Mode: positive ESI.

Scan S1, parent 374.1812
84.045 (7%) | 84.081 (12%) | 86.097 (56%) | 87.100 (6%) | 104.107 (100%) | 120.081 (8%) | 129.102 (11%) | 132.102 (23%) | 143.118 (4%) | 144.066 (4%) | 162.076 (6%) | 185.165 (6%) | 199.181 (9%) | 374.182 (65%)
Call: Low-mass fragments fit 162.076 C6H12NO4+, 132.102 C6H14NO2+, 129.102 C6H13N2O+, 120.081 C8H10N+, 104.107 C5H14NO+. It comes off at 3.6 min.

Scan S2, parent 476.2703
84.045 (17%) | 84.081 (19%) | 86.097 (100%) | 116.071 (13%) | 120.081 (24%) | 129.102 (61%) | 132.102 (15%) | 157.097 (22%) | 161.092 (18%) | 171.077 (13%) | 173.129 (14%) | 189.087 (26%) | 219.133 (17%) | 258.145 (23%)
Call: Low-mass fragments fit 173.129 C8H17N2O2+, 171.077 C7H11N2O3+, 161.092 C6H13N2O3+, 157.097 C7H13N2O2+, 132.102 C6H14NO2+, 129.102 C6H13N2O+, 120.081 C8H10N+, 116.071 C5H10NO2+, 86.097 C5H12N+. It comes off at 3.6 min.

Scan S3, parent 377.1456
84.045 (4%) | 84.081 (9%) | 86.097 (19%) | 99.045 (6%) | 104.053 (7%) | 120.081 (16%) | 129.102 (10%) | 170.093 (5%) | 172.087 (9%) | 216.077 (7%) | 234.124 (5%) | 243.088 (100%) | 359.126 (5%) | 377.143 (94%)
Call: Low-mass fragments fit 172.087 C10H10N3+, 170.093 C7H12N3O2+, 129.102 C6H13N2O+, 120.081 C8H10N+, 99.045 C5H7O2+, 86.097 C5H12N+, 84.081 C5H10N+. Formula candidates: C17H21N4O6+, score 0.37. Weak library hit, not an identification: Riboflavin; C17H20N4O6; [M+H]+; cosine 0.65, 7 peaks. It comes off at 3.6 min.

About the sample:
Source given for the study: environmental samples
Acquired on: Q Exactive
Method: IODA acquisition, positive mode
Material: seawater dissolved organic matter
Dataset: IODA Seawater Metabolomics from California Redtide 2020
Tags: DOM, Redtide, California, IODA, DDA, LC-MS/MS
